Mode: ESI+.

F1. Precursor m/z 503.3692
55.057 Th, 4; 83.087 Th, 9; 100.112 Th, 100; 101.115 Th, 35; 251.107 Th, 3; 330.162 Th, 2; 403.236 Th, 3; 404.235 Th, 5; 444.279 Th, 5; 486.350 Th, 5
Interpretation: Fragments with one fitting formula: 100.112 C6H14N+, 83.087 C6H11+. Observed at 1.5 min.

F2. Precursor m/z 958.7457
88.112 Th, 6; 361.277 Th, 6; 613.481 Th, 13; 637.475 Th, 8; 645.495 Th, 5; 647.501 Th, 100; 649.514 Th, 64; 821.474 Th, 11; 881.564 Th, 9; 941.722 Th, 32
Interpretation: Precursor loses NH3 to 941.722. Fragments with one fitting formula: 88.112 C5H14N+. Observed at 9.4 min.

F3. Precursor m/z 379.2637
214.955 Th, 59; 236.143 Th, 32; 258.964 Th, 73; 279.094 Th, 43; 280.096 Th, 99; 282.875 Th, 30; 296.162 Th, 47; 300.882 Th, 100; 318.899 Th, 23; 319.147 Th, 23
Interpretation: Unassigned. Observed at 12.0 min.

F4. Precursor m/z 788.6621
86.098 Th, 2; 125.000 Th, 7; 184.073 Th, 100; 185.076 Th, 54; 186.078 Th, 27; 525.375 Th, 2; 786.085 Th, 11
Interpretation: Ion formula probably C44H91N3O6P+. This ion alone may not settle the call. Observed at 6.8 min.
Fragment ions: m/z 125.000 C2H6O4P+

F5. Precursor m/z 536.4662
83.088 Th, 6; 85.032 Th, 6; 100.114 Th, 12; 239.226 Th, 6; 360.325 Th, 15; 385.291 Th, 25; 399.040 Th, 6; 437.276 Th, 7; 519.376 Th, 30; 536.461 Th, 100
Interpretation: Unassigned. Observed at 4.4 min.

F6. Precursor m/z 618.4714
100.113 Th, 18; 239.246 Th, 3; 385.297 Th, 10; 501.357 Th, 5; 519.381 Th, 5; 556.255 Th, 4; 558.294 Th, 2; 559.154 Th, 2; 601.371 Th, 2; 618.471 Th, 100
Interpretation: Fragments with one fitting formula: 100.113 C6H14N+. Tentative formulas, best first: C37H64NO6+ (score 0.14, explains 39%). Observed at 4.4 min.

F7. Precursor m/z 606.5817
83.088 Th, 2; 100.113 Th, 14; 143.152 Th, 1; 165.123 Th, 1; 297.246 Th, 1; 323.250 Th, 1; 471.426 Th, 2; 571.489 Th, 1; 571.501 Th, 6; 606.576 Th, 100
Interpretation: Fragments with one fitting formula: 165.123 C6H17N2O3+, 100.113 C6H14N+. Observed at 4.9 min.

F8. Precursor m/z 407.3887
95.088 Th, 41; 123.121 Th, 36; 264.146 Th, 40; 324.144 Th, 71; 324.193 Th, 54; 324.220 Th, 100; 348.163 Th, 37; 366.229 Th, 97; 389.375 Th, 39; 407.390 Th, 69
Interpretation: Not annotated. Observed at 4.2 min.

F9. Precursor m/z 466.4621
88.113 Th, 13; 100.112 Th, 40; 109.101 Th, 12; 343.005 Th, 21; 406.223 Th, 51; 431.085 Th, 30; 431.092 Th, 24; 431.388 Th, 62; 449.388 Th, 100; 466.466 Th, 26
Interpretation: Fragments with one fitting formula: 109.101 C8H13+, 100.112 C6H14N+, 88.113 C5H14N+. Observed at 3.5 min.

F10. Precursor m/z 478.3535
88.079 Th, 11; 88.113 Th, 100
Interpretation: Fragments with one fitting formula: 88.113 C5H14N+. Tentative formulas, best first: C28H48NO5+ (score 0.37, explains 59%). Observed at 9.1 min.

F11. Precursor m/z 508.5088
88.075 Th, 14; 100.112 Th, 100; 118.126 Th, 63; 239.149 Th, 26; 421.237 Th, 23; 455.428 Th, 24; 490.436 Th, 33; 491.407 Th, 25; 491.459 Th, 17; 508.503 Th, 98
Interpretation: Fragments with one fitting formula: 100.112 C6H14N+, 88.075 C4H10NO+. Observed at 4.0 min.

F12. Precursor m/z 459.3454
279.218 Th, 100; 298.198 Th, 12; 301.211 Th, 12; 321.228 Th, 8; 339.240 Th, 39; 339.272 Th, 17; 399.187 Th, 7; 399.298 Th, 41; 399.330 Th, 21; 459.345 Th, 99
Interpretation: Tentative formulas, best first: C24H47N2O6+ (score 0.10, explains 62%). Observed at 2.2 min.

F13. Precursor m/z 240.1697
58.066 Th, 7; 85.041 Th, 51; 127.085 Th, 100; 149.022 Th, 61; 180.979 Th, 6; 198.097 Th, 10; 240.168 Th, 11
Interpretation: Fragments with one fitting formula: 85.041 C3H5N2O+, 58.066 C3H8N+. Observed at 5.0 min.

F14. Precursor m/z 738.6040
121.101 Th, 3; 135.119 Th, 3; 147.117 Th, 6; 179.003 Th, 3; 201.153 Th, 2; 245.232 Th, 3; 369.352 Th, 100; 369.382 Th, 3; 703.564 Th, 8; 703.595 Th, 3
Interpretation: [M+NH4]+ of C47H76O5; a weak lead is CCCCCC(O)C=CC1C(O)CC(=O)C1CC=CCCCC(=O)OC1CCC2(C)C(=CCC3C2CCC2(C)C(C(C)CCCC(C)C)CCC32)C1 or something close to it. Likely class: Steroids and steroid derivatives. Observed at 9.9 min.
Fragment ions: m/z 147.117 C11H15+ | m/z 369.352 C27H45+ | m/z 703.564 C47H75O4+ (H2O + NH3 lost)
Structure candidates for C47H76O5 [M+NH4]+, most likely first: CCCCCC(O)C=CC1C(O)CC(=O)C1CC=CCCCC(=O)OC1CCC2(C)C(=CCC3C2CCC2(C)C(C(C)CCCC(C)C)CCC32)C1 30% | other 70%

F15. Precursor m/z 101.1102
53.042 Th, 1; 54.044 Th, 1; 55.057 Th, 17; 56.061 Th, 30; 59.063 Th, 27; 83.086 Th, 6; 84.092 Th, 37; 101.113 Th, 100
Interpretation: Precursor loses C3H6 to 59.063. Observed at 8.1 min.

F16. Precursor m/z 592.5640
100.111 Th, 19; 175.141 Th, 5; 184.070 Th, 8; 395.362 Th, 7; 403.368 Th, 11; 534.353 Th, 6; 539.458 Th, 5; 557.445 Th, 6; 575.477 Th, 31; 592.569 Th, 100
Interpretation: Fragments with one fitting formula: 100.111 C6H14N+. Observed at 4.0 min.

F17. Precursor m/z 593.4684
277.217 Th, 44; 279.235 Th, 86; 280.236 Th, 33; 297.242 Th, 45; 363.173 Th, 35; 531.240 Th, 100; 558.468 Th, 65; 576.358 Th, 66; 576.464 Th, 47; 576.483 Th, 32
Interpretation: Not annotated. Observed at 3.2 min.

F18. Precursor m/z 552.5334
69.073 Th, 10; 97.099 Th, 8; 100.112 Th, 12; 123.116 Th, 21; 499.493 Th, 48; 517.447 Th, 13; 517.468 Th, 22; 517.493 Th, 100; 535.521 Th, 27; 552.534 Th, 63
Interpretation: Ion formula probably C35H70NO3+. Observed at 5.2 min.

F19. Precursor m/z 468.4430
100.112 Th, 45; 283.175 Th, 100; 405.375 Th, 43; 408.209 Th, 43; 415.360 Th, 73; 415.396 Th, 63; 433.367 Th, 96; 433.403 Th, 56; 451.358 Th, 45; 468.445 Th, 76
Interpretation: Fragments with one fitting formula: 100.112 C6H14N+. Observed at 3.1 min.

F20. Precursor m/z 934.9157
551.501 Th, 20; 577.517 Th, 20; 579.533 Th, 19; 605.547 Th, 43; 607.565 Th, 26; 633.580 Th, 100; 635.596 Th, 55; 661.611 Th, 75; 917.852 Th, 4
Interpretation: Ion formula probably C60H120NO5+. Observed at 11.2 min.

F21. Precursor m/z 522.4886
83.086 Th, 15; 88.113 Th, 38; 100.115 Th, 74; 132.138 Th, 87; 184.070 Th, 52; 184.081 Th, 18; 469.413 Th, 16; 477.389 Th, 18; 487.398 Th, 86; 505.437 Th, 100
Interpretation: Fragments with one fitting formula: 132.138 C7H18NO+, 88.113 C5H14N+, 83.086 C6H11+. Observed at 3.6 min.

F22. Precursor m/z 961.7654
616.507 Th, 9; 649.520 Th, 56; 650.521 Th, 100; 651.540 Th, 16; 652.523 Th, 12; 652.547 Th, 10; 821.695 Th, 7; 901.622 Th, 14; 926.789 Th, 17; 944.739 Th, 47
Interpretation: Ion formula probably C65H101O5+. Observed at 9.6 min.

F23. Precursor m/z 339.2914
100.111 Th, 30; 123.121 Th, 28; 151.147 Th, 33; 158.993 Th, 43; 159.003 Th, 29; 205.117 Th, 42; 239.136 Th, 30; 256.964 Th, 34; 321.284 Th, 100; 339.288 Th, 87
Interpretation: Ion formula probably C21H39O3+. This scan alone may not settle the call. Observed at 1.3 min.

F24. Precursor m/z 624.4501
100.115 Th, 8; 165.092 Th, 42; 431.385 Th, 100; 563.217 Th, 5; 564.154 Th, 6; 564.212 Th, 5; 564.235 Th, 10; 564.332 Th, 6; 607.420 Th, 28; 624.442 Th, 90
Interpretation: Unassigned. Observed at 3.2 min.

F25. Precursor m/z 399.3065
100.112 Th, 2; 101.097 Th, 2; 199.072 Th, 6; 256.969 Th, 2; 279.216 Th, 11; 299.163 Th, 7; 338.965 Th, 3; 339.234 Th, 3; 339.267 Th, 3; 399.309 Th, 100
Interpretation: Ion formula probably C21H44NaO5+. This ion alone may not settle the call. Observed at 2.3 min.

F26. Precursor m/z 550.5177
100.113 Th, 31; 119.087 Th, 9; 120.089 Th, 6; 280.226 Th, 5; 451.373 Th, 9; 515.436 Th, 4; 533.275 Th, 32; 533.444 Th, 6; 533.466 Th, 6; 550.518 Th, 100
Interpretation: Fragments with one fitting formula: 100.113 C6H14N+. Observed at 3.3 min.

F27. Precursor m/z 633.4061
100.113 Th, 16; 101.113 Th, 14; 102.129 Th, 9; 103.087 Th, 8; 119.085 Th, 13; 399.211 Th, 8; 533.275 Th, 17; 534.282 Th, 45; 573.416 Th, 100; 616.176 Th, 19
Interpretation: Fragments with one fitting formula: 119.085 C9H11+, 103.087 C4H11N2O+, 102.129 C6H16N+, 100.113 C6H14N+. Observed at 2.2 min.

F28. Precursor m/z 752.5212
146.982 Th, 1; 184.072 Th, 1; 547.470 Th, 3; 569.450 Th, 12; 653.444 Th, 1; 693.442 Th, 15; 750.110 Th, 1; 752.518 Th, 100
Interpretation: Composition C40H76NNaO8P+; not identified further. Likely class: Glycerophospholipids. Observed at 5.6 min.
Fragment ions: m/z 146.982 C2H5NaO4P+ | m/z 752.518 precursor

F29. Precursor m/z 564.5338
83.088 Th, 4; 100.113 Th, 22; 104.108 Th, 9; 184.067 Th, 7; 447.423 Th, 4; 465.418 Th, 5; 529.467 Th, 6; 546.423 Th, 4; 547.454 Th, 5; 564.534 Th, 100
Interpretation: Fragments with one fitting formula: 104.108 C5H14NO+, 100.113 C6H14N+. Possible markers: 104.108 (choline). Observed at 4.0 min.

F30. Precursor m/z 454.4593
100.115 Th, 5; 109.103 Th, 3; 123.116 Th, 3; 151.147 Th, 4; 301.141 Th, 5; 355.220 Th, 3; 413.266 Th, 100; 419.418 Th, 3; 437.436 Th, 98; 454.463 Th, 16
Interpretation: Ion formula probably C29H60NO2+. Observed at 4.8 min.

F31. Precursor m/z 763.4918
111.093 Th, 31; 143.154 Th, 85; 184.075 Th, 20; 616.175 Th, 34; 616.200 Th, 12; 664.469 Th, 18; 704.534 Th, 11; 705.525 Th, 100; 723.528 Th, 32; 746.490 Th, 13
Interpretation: Fragments with one fitting formula: 143.154 C8H19N2+, 111.093 C6H11N2+. Observed at 5.3 min.

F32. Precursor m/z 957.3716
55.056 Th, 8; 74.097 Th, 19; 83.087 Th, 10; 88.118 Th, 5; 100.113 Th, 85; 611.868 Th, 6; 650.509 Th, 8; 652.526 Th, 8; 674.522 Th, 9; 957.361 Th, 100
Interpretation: Fragments with one fitting formula: 100.113 C6H14N+, 74.097 C4H12N+. Observed at 10.4 min.

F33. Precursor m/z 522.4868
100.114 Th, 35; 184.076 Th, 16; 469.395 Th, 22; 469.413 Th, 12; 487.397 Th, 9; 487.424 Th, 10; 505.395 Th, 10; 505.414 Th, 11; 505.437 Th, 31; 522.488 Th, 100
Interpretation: No annotation. Observed at 3.0 min.

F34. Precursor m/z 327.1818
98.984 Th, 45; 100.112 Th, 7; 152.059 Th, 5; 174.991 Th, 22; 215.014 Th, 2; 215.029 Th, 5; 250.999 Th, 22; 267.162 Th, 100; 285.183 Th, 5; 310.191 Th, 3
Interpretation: Precursor loses C2H4O2 to 267.162. Fragments with one fitting formula: 100.112 C6H14N+. Observed at 1.4 min.

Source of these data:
Source: Homo sapiens
Sample: clinical group: scleroderma, high risk, borderline pulmonary pressures; treatment: rest; material: plasma; method: reversed-phase LC-MS, positive mode, QTOF
Title: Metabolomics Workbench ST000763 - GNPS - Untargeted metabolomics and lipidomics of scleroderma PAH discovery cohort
